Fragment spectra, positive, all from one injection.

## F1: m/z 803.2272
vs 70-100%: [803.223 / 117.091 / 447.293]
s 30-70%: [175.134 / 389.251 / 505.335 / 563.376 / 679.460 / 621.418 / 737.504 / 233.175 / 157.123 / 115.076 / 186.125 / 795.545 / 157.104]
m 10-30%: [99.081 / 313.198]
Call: Low-mass fragments fit 115.076 C6H11O2+. Elutes at 9.9 min.

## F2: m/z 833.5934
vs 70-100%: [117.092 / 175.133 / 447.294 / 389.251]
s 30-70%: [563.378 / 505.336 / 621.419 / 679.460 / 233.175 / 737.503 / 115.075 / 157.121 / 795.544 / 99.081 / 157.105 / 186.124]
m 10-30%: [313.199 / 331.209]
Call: Low-mass fragments fit 117.092 C6H13O2+, 99.081 C6H11O+. Elutes at 10.0 min.

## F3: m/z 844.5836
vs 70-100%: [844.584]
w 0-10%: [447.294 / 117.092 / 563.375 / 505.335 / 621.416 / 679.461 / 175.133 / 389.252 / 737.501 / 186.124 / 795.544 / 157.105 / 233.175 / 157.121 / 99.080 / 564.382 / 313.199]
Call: Low-mass fragments fit 117.092 C6H13O2+. Elutes at 10.0 min.

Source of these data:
Source: Homo sapiens
Mass spectrometer: maXis
Preparation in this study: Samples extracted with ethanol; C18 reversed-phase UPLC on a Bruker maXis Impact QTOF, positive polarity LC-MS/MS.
Material: oral cavity swab
Clinical group: healthy late preterm infant
Method: C18 RP-UPLC maXis Impact positive mode
